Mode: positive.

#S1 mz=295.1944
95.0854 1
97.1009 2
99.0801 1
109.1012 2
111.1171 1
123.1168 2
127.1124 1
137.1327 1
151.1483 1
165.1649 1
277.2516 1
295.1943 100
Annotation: Fragments with one fitting formula: 151.1483 C11H19+, 137.1327 C10H17+, 123.1168 C9H15+, 111.1171 C8H15+, 109.1012 C8H13+, 97.1009 C7H13+, 95.0854 C7H11+. Tentative formulas, best first: C14H31O4S+ 0.45. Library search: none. It comes off at 25.5 min.

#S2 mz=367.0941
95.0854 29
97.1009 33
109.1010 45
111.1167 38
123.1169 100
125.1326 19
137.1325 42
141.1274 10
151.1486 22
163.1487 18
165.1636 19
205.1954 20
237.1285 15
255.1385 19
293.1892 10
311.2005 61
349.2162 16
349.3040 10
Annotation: Fragments with one fitting formula: 165.1636 C12H21+, 163.1487 C12H19+, 151.1486 C11H19+, 141.1274 C9H17O+, 137.1325 C10H17+, 125.1326 C9H17+, 123.1169 C9H15+, 111.1167 C8H15+, 109.1010 C8H13+, 97.1009 C7H13+, 95.0854 C7H11+. No formula scored well. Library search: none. It comes off at 25.6 min.

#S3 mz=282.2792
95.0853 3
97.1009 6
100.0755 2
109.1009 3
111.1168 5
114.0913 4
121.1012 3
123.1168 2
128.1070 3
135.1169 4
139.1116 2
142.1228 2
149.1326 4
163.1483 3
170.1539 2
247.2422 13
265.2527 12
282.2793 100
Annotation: Tentatively the lipid FA 18:1 amide (C18H35NO, [M+H]+). It comes off at 25.6 min.
Assigned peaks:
  282.2793 C18H36NO+ (precursor)
  265.2527 C18H33O+ (loss of NH3)
  247.2422 C18H31+ (loss of H2O + NH3)
  170.1539 C10H20NO+
  149.1326 C11H17+
  142.1228 C8H16NO+
  139.1116 C9H15O+
  135.1169 C10H15+
  128.1070 C7H14NO+
  123.1168 C9H15+
  121.1012 C9H13+
  114.0913 C6H12NO+
  111.1168 C8H15+
  109.1009 C8H13+
  100.0755 C5H10NO+
  97.1009 C7H13+
  95.0853 C7H11+

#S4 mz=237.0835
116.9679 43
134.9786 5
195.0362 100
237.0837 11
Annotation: Probably not a sample metabolite as such: calcium adduct ion, CaC8H21O3S+. It comes off at 25.7 min.

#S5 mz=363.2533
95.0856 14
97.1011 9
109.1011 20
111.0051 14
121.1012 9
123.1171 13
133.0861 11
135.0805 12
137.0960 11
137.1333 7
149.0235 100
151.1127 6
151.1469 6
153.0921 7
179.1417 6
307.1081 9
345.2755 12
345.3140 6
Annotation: Likely formula C22H34O4 ([M+H]+, ion C22H35O4+). It comes off at 25.7 min.
Assigned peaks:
  151.1127 C10H15O+
  149.0235 C8H5O3+
  137.1333 C10H17+
  137.0960 C9H13O+
  135.0805 C9H11O+
  123.1171 C9H15+
  121.1012 C9H13+
  109.1011 C8H13+
  97.1011 C7H13+
  95.0856 C7H11+

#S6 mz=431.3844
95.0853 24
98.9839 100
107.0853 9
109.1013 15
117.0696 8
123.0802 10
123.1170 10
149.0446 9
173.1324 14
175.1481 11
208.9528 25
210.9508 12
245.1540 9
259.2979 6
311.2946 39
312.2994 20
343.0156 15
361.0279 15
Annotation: Fragments with one fitting formula: 173.1324 C13H17+, 123.1170 C9H15+, 117.0696 C9H9+, 109.1013 C8H13+, 107.0853 C8H11+, 95.0853 C7H11+. No formula scored well. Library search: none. It comes off at 25.9 min.

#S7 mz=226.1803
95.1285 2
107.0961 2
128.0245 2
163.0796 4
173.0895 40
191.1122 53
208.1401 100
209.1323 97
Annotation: Tentative composition C13H24NO2+. This ion alone may not settle the call. Much of the strong signal is not assigned to this ion. It comes off at 25.9 min.

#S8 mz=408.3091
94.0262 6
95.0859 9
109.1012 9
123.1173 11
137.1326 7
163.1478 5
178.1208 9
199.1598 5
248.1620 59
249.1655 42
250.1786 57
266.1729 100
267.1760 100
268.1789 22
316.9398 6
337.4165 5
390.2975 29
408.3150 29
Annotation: Losses from the precursor: H2O to 390.2975. Fragments with one fitting formula: 137.1326 C10H17+, 123.1173 C9H15+, 109.1012 C8H13+, 95.0859 C7H11+. No formula scored well. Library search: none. It comes off at 26.0 min.

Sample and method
Organism: Homo sapiens
Acquired on: LTQ Orbitrap Velos
Material: primary lung fibroblasts
Method: lipidomics LC-MS/MS, positive mode, HSS T3, LTQ Orbitrap Velos
Treatment: icMERS-CoV infection
Time: 0 h
Study: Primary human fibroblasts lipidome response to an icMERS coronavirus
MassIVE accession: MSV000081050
